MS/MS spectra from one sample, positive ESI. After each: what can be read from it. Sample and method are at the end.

MsmsSpectrum(title="F1", precursor_mz=361.0745, precursor_charge="1+", peaks=[(69.0338, 24), (72.0810, 24), (85.0285, 136, "C4H5O2+"), (86.0966, 43), (97.0285, 40), (117.0365, 21), (127.0390, 103, "C6H7O3+"), (137.0592, 21), (145.0496, 90, "C6H9O4+"), (151.0390, 1000, "C8H7O3+"), (152.0423, 94), (181.0499, 31)])
Assignment: Ion formula probably C13H14N4NaO7+. Another ion of the same compound would help confirm this. Confidence 0.57. Elutes at 53 s.

MsmsSpectrum(title="F2", precursor_mz=408.1863, precursor_charge="1+", peaks=[(70.0654, 165), (72.0811, 25), (84.0447, 61), (84.0810, 66), (85.0285, 62, "C4H5O2+"), (86.0966, 73), (120.0810, 156), (129.1026, 28), (136.0758, 81), (137.0597, 92, "C8H9O2+"), (146.0602, 219), (151.0754, 320, "C9H11O2+"), (162.0677, 63), (167.0701, 213, "C9H11O3+"), (177.0556, 23), (181.0494, 335, "C9H9O4+"), (188.0706, 1000, "C11H10NO2+"), (193.0859, 343, "C11H13O3+"), (194.0905, 50), (205.0972, 249), (211.0965, 116, "C11H15O4+"), (325.1396, 88)])
Assignment: Ion formula probably C17H30NO10+. This scan alone may not settle the call. Confidence 0.51. Elutes at 53 s.

MsmsSpectrum(title="F3", precursor_mz=277.1169, precursor_charge="1+", peaks=[(60.0449, 113, "C2H6NO+"), (70.0654, 42, "C4H8N+"), (84.0444, 37, "C4H6NO+"), (84.0808, 62, "C5H10N+"), (86.0965, 208, "C5H12N+"), (107.0490, 22), (117.0656, 70, "C4H9N2O2+"), (118.0496, 22), (120.0806, 51, "C8H10N+"), (131.0489, 38, "C9H7O+"), (132.1019, 152), (143.1181, 68), (145.0605, 63, "C5H9N2O3+"), (152.0704, 23), (168.0810, 36, "C12H10N+"), (185.1072, 271, "C12H13N2+"), (186.1115, 22), (189.1233, 80), (231.1129, 688, "C13H15N2O2+"), (232.1155, 115), (259.1065, 97, "C14H15N2O3+"), (277.1174, 1000, "C14H17N2O4+ precursor")])
Assignment: Ion formula probably C14H17N2O4+. Confidence 0.65. Elutes at 47 s.

MsmsSpectrum(title="F4", precursor_mz=299.1238, precursor_charge="1+", peaks=[(70.0654, 110, "C4H8N+"), (87.0442, 175, "C4H7O2+"), (116.0706, 91, "C5H10NO2+"), (136.0754, 75, "C8H10NO+"), (148.0756, 90, "C9H10NO+"), (160.0757, 95, "C10H10NO+"), (178.0861, 379, "C10H12NO2+"), (192.0292, 91), (194.0811, 549, "C10H12NO3+"), (195.0849, 73), (196.0967, 77, "C10H14NO3+"), (204.0656, 108, "C11H10NO3+"), (221.0921, 432, "C11H13N2O3+"), (222.0763, 1000, "C11H12NO4+"), (223.0796, 153), (236.0916, 245, "C12H14NO4+"), (239.1027, 374, "C11H15N2O4+"), (246.0758, 448, "C13H12NO4+"), (247.0792, 75), (263.1025, 82, "C13H15N2O4+"), (264.0862, 877, "C13H14NO5+"), (265.0896, 148)])
Assignment: Composition C13H19N2O6+; not identified further. This scan alone may not settle the call. Confidence 0.91. Elutes at 50 s.

MsmsSpectrum(title="F5", precursor_mz=360.1550, precursor_charge="1+", peaks=[(61.0111, 57), (69.0338, 36), (70.0655, 25), (72.0810, 48, "C4H10N+"), (84.0810, 23), (85.0285, 240, "C4H5O2+"), (86.0965, 76, "C5H12N+"), (91.0390, 24), (97.0284, 81, "C5H5O2+"), (117.0368, 117), (127.0389, 195, "C6H7O3+"), (129.1022, 28), (135.0474, 67), (145.0496, 158, "C6H9O4+"), (151.0390, 1000, "C8H7O3+"), (163.0425, 54), (163.0602, 42, "C6H11O5+"), (164.0340, 25), (175.1196, 20), (181.0519, 59), (185.1644, 25), (317.1206, 29)])
Assignment: C18H22N3O5+; most likely C18H21N3O5 as [M+H]+. No structure assigned. Confidence 0.74. Elutes at 48 s.

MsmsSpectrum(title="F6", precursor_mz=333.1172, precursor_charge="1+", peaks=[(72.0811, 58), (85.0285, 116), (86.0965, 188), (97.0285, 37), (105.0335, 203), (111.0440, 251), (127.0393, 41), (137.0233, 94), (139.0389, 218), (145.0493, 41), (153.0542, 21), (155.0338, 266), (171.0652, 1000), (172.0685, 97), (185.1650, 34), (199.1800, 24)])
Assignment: Neutral losses: C6H10O5 to 171.0652. Low-mass fragments fit 86.0965 C5H12N+, 85.0285 C4H5O2+, 72.0811 C4H10N+. Commonly read as 86.0965 (leucine or isoleucine immonium), though other structures fit. Elutes at 52 s.

MsmsSpectrum(title="F7", precursor_mz=285.1327, precursor_charge="1+", peaks=[(70.0655, 92, "C4H8N+"), (72.0811, 130, "C4H10N+"), (84.0446, 61, "C4H6NO+"), (84.0810, 64, "C5H10N+"), (86.0601, 100, "C4H8NO+"), (86.0966, 94, "C5H12N+"), (105.0698, 121, "C8H9+"), (110.0713, 578, "C5H8N3+"), (116.0706, 95, "C5H10NO2+"), (120.0808, 151, "C8H10N+"), (134.0962, 84, "C9H12N+"), (166.0610, 153, "C7H8N3O2+"), (177.0540, 84, "C8H7N3O2+•"), (188.0710, 48, "C11H10NO2+"), (212.1182, 237, "C13H14N3+"), (213.1215, 52), (248.1282, 46), (257.1398, 152, "C14H17N4O+"), (266.1382, 325), (267.1420, 55), (268.1094, 66, "C15H14N3O2+"), (285.1339, 1000, "C15H17N4O2+ precursor")])
Assignment: [M+H]+ of C15H16N4O2; a weak lead is CYCLO(-HIS-PHE), O=C1NC(Cc2cnc[nH]2)C(=O)NC1Cc1ccccc1 or something close to it. Confidence 0.55. Elutes at 52 s.
Chance of each structure: CYCLO(-HIS-PHE), O=C1NC(Cc2cnc[nH]2)C(=O)NC1Cc1ccccc1 as [M+H]+ 55% | Phe-his, NC(Cc1ccccc1)C(=O)NC(Cc1cnc[nH]1)C(=O)O as [M+H-H2O]+ 4% | not listed 41%

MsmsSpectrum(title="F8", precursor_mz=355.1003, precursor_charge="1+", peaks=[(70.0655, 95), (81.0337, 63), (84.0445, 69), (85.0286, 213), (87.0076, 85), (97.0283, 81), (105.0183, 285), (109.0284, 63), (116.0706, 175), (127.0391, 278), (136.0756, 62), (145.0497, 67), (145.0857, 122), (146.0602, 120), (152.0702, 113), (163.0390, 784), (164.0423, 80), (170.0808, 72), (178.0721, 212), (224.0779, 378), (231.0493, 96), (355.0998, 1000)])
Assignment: Candidate ion formulas, none certain: C10H20N4O8P+ (94% of fragment height). Low-mass fragments fit 127.0391 C6H7O3+, 116.0706 C5H10NO2+, 105.0183 C3H5O4+, 87.0076 C3H3O3+, 85.0286 C4H5O2+, 84.0445 C4H6NO+, 81.0337 C5H5O+, 70.0655 C4H8N+. Elutes at 52 s.

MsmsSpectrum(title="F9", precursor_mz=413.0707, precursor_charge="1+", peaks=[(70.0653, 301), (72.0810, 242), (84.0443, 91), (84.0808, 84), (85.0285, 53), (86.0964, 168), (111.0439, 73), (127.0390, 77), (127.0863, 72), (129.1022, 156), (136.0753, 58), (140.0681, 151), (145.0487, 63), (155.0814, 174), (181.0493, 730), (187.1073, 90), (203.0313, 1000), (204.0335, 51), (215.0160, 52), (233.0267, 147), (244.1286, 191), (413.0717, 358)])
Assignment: Candidate ion formulas, none certain: C11H18N4O11P+ (95% of fragment height). Low-mass fragments fit 86.0964 C5H12N+, 85.0285 C4H5O2+, 84.0808 C5H10N+, 84.0443 C4H6NO+, 72.0810 C4H10N+, 70.0653 C4H8N+. Commonly read as 86.0964 (leucine or isoleucine immonium), 70.0653 (proline immonium), though other structures fit. Elutes at 48 s.

MsmsSpectrum(title="F10", precursor_mz=496.1430, precursor_charge="1+", peaks=[(59.9553, 39), (70.0655, 174, "C4H8N+"), (84.0808, 50, "C5H10N+"), (85.0286, 178, "C4H5O2+"), (121.1426, 40), (127.0390, 59, "C6H7O3+"), (129.1018, 65), (130.0501, 73, "C5H8NO3+"), (136.0758, 46, "C8H10NO+"), (137.0591, 48, "C8H9O2+"), (140.0679, 69, "C5H11NNaO2+"), (145.0489, 55, "C6H9O4+"), (151.0399, 46, "C8H7O3+"), (163.0880, 48), (175.8919, 42), (177.0326, 70), (195.0653, 102, "C10H11O4+"), (197.8113, 40), (201.0072, 81), (214.2379, 40), (357.3174, 45), (496.1411, 1000, "C20H27NNaO12+ precursor")])
Assignment: C20H27NNaO12+; most likely C20H27NO12 as [M+Na]+. No structure assigned. Another ion of the same compound would help confirm this. Confidence 0.74. Elutes at 51 s.

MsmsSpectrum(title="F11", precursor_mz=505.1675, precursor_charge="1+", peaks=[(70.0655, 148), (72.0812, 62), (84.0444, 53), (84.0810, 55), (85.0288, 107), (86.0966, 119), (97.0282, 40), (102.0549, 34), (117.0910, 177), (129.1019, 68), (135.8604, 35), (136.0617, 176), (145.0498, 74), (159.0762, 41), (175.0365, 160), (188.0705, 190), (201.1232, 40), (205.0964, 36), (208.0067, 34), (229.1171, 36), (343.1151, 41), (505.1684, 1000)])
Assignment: Neutral losses: C6H10O5 to 343.1151. Low-mass fragments fit 159.0762 C6H11N2O3+, 102.0549 C4H8NO2+, 86.0966 C5H12N+, 85.0288 C4H5O2+, 84.0810 C5H10N+, 84.0444 C4H6NO+, 72.0812 C4H10N+, 70.0655 C4H8N+. Commonly read as 86.0966 (leucine or isoleucine immonium), 84.0810 (lysine or pipecolate immonium), 84.0444 (glutamate or glutamine fragment), though other structures fit. Elutes at 53 s.

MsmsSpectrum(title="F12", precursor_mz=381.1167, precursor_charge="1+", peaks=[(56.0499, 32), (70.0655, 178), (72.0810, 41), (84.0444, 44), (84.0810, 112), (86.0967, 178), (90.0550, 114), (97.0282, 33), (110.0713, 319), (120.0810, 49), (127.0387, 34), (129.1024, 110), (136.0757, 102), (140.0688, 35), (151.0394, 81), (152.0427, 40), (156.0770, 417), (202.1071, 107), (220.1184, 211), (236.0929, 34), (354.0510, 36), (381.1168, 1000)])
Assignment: Candidate ion formulas, none certain: C12H22N4O8P+ (97% of fragment height). Low-mass fragments fit 120.0810 C8H10N+, 90.0550 C3H8NO2+, 86.0967 C5H12N+, 84.0810 C5H10N+, 84.0444 C4H6NO+, 72.0810 C4H10N+, 70.0655 C4H8N+, 56.0499 C3H6N+. Commonly read as 86.0967 (leucine or isoleucine immonium), 84.0810 (lysine or pipecolate immonium), 70.0655 (proline immonium), though other structures fit. Elutes at 48 s.

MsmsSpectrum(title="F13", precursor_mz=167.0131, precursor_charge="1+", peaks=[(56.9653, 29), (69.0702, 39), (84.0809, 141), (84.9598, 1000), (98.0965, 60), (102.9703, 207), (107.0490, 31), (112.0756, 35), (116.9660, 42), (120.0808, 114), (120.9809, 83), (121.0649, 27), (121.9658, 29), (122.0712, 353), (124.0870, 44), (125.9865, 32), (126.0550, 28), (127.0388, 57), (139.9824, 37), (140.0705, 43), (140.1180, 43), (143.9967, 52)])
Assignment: Probably not a sample metabolite as such: calcium adduct ion, CaC5H7N2O2+. This scan alone may not settle the call. Confidence 0.86. Elutes at 51 s.

MsmsSpectrum(title="F14", precursor_mz=205.0607, precursor_charge="1+", peaks=[(80.0495, 57, "C5H6N+"), (82.0652, 62), (84.0446, 65, "C4H6NO+"), (85.0284, 51, "C4H5O2+"), (97.0285, 55, "C5H5O2+"), (97.0648, 51), (98.0237, 174, "C4H4NO2+"), (106.0651, 151, "C7H8N+"), (108.0444, 1000, "C6H6NO+"), (109.0477, 51), (114.0548, 52), (126.0551, 86), (134.0600, 179, "C8H8NO+"), (135.0550, 70, "C7H7N2O+"), (138.0549, 57, "C7H8NO2+"), (160.0758, 52), (169.0495, 86), (177.0658, 292, "C9H9N2O2+"), (178.0501, 232, "C9H8NO3+"), (188.0705, 122), (201.0074, 77), (205.0606, 91, "C10H9N2O3+ precursor")])
Assignment: Ion formula probably C10H9N2O3+. Confidence 0.53. Elutes at 47 s.

MsmsSpectrum(title="F15", precursor_mz=188.0740, precursor_charge="1+", peaks=[(55.9349, 91), (72.0810, 50, "C4H10N+"), (84.0445, 34), (86.0965, 160, "C5H12N+"), (88.0215, 37), (90.9474, 48), (97.0648, 41, "C6H9O+"), (100.0756, 39), (105.9348, 54), (107.0492, 58, "C7H7O+"), (123.9453, 40), (128.1070, 134, "C7H14NO+"), (128.9509, 46), (140.0527, 105, "C7H10NS+"), (145.1337, 128), (148.0337, 38), (152.0529, 34), (163.9401, 69), (170.0634, 1000, "C8H12NOS+"), (171.0669, 95), (181.9503, 49), (188.0735, 119, "C8H14NO2S+ precursor")])
Assignment: C8H14NO2S+; most likely C8H13NO2S as [M+H]+. No structure assigned. Confidence 0.81. Elutes at 51 s.

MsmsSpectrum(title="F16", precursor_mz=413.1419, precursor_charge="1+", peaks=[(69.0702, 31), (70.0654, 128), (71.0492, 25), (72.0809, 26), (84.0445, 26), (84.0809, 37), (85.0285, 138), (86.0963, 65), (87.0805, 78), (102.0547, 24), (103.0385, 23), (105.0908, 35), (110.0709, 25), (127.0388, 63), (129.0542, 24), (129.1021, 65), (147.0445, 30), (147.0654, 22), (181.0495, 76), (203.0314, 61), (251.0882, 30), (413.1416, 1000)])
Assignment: Candidate ion formulas, none certain: C15H21N6O8+ (100% of fragment height). Neutral losses: C6H10O5 to 251.0882. Low-mass fragments fit 110.0709 C5H8N3+, 105.0908 C5H13O2+, 103.0385 C4H7O3+, 102.0547 C4H8NO2+, 86.0963 C5H12N+, 85.0285 C4H5O2+, 84.0809 C5H10N+, 84.0445 C4H6NO+, 72.0809 C4H10N+, 70.0654 C4H8N+, 69.0702 C5H9+. Commonly read as 110.0709 (histidine immonium), 86.0963 (leucine or isoleucine immonium), 84.0809 (lysine or pipecolate immonium), though other structures fit. Elutes at 53 s.

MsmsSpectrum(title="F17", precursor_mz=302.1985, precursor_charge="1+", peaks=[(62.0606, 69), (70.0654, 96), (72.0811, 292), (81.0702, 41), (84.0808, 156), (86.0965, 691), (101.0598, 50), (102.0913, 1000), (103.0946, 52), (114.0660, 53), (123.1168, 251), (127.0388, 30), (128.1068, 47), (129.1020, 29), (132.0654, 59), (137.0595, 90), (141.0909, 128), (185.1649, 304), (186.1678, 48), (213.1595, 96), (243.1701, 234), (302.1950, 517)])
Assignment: Candidate ion formulas, none certain: C14H29N3O2P+ (82% of fragment height). Low-mass fragments fit 123.1168 C9H15+, 86.0965 C5H12N+, 84.0808 C5H10N+, 72.0811 C4H10N+, 70.0654 C4H8N+, 62.0606 C2H8NO+. Commonly read as 86.0965 (leucine or isoleucine immonium), 84.0808 (lysine or pipecolate immonium), though other structures fit. Elutes at 49 s.

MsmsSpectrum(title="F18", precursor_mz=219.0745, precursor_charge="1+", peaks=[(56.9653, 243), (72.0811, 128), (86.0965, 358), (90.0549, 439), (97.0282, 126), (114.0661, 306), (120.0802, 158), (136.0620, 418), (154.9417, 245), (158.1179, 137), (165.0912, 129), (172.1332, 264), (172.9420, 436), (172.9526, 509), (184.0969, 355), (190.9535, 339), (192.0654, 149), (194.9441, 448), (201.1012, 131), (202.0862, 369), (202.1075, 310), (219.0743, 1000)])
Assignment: Ion formula probably C9H12N2NaO3+. Another ion of the same compound would help confirm this. Elutes at 51 s.

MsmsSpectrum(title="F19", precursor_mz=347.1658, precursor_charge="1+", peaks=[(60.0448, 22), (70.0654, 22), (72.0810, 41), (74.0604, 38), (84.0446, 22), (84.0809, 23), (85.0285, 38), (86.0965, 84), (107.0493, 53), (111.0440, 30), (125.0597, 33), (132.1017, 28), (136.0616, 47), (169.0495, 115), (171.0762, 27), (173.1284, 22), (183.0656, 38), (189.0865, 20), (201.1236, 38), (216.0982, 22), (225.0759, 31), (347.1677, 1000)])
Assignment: Low-mass fragments fit 107.0493 C7H7O+, 86.0965 C5H12N+, 85.0285 C4H5O2+, 84.0809 C5H10N+, 84.0446 C4H6NO+, 74.0604 C3H8NO+, 72.0810 C4H10N+, 70.0654 C4H8N+, 60.0448 C2H6NO+. Commonly read as 86.0965 (leucine or isoleucine immonium), 84.0809 (lysine or pipecolate immonium), 84.0446 (glutamate or glutamine fragment), though other structures fit. Elutes at 47 s.

MsmsSpectrum(title="F20", precursor_mz=293.1486, precursor_charge="1+", peaks=[(70.0654, 188, "C4H8N+"), (72.0811, 197, "C4H10N+"), (84.0809, 60, "C5H10N+"), (86.0966, 86, "C5H12N+"), (87.0440, 46, "C4H7O2+"), (120.0811, 57, "C8H10N+"), (127.0865, 69, "C6H11N2O+"), (129.1015, 42, "C6H13N2O+"), (147.0439, 140, "C9H7O2+"), (148.0388, 94, "C8H6NO2+"), (162.0550, 172, "C9H8NO2+"), (175.1184, 32), (192.0647, 43, "C10H10NO3+"), (200.0699, 42, "C12H10NO2+"), (206.0811, 395, "C11H12NO3+"), (207.0843, 55), (210.0755, 51, "C10H12NO4+"), (228.0864, 65), (234.0760, 1000, "C12H12NO4+"), (235.0796, 131), (246.0962, 54), (293.1484, 684, "C15H21N2O4+ precursor")])
Assignment: Ion formula probably C15H21N2O4+. This scan alone may not settle the call. Confidence 0.69. Elutes at 50 s.

MsmsSpectrum(title="F21", precursor_mz=265.1124, precursor_charge="1+", peaks=[(70.0655, 44, "C4H8N+"), (72.0810, 57, "C4H10N+"), (84.0809, 50, "C5H10N+"), (86.0965, 93, "C5H12N+"), (105.0700, 40), (111.0438, 26), (121.0284, 22), (122.0713, 1000, "C6H8N3+"), (123.0747, 59), (129.1020, 24), (135.0803, 23), (136.0753, 44, "C8H10NO+"), (144.0477, 205, "C6H10NOS+"), (151.0391, 23), (159.0833, 62, "C8H15OS+"), (182.1289, 216), (183.1321, 25), (207.1127, 56), (220.0968, 52), (242.0330, 99), (248.0897, 23), (260.0437, 71)])
Assignment: Ion formula probably C12H17N4OS+. This scan alone may not settle the call. Confidence 0.87. Elutes at 49 s.

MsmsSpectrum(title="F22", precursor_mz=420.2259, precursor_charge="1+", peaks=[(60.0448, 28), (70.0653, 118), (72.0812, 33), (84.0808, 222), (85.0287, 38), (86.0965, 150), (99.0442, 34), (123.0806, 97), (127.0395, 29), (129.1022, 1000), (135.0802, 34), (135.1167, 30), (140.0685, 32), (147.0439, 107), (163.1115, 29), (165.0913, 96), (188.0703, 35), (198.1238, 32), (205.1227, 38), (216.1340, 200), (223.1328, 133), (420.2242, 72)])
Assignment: Low-mass fragments fit 86.0965 C5H12N+, 84.0808 C5H10N+, 70.0653 C4H8N+. Commonly read as 86.0965 (leucine or isoleucine immonium), 84.0808 (lysine or pipecolate immonium), though other structures fit. Elutes at 48 s.

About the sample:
Source: Mus musculus
Instrument: Q Exactive
Preparation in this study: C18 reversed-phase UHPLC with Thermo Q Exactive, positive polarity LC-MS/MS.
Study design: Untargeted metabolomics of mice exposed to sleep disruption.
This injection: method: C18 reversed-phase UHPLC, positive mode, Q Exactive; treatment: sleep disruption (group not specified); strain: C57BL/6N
Title: ONR MouseStudy
Tags: Sleep disruption
